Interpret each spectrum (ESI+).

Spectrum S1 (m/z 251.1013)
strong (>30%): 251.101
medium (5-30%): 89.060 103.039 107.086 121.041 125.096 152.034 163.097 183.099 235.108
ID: Tentative composition C10H16N2NaO4+. This scan alone may not settle the call. (p = 0.68). tR 1.0 min.
Peak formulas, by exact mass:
m/z 251.101 precursor
m/z 183.099 C8H16NaO3+ (C2N2O lost)
m/z 163.097 C7H15O4+ (C3HN2Na lost)
m/z 152.034 C7H6NO3+ (C3H10NNaO lost)
m/z 125.096 C8H13O+ (C2H3N2NaO3 lost)
m/z 107.086 C8H11+ (C2H5N2NaO4 lost)
m/z 103.039 C4H7O3+ (C6H9N2NaO lost)
m/z 89.060 C4H9O2+ (C6H7N2NaO2 lost)
Ranked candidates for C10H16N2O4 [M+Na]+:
3-(3,6-dioxo-5-propan-2-ylpiperazin-2-yl)propanoic acid, CC(C)C1NC(=O)C(CCC(=O)O)NC1=O, p=0.23
none of these, p=0.77

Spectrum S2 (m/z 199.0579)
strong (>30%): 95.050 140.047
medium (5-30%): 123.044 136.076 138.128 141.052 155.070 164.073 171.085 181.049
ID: Formula candidates: C7H12NaO5+ (score 0.16, explains 53%). tR 1.1 min.

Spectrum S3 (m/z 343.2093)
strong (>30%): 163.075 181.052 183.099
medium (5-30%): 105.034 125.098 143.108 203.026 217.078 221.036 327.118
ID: Tentative composition C16H32NaO6+. This spectrum alone may not be enough to confirm it. (p = 0.59). tR 1.1 min.
Peak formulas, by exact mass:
m/z 183.099 C8H16NaO3+ (C8H16O3 lost)
m/z 163.075 C10H11O2+ (C6H21NaO4 lost)
m/z 105.034 C7H5O+

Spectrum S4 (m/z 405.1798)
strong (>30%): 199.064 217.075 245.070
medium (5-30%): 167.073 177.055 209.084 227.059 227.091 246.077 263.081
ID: Formula candidates: C16H29N4O6S+ (score 0.10, explains 81%). tR 1.0 min.

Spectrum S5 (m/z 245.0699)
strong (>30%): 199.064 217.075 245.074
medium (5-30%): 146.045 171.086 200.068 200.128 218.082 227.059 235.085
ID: Likely metal adduct ion. (p = 0.85). tR 1.0 min.

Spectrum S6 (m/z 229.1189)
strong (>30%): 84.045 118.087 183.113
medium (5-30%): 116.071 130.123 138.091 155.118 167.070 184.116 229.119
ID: Tentative composition C10H17N2O4+. This scan alone may not settle the call. (p = 0.67). tR 1.0 min.
Peak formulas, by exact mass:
m/z 229.119 precursor
m/z 183.113 C9H15N2O2+ (CH2O2 lost)
m/z 167.070 C9H11O3+ (CH6N2O lost)
m/z 155.118 C8H15N2O+ (C2H2O3 lost)
m/z 138.091 C8H12NO+ (C2H5NO3 lost)
m/z 130.123 C7H16NO+ (C3HNO3 lost)
m/z 118.087 C5H12NO2+ (C5H5NO2 lost)
m/z 116.071 C5H10NO2+ (C5H7NO2 lost)
m/z 84.045 C4H6NO+ (C6H11NO3 lost)

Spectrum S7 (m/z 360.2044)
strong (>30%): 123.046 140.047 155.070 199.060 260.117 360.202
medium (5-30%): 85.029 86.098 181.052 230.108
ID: Fragments with one fitting formula: 155.070 C8H11O3+, 85.029 C4H5O2+. tR 1.1 min.

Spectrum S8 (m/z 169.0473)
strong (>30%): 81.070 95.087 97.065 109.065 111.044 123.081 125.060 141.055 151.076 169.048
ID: Tentative composition C6H10NaO4+. This scan alone may not settle the call. tR 1.0 min.

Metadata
Listed for the study as a whole: Homo sapiens, environmental samples
Acquired on: Orbitrap (Q-Exactive)
Study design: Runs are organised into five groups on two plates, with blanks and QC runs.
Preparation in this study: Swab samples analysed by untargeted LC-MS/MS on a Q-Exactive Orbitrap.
Run details: material: swab
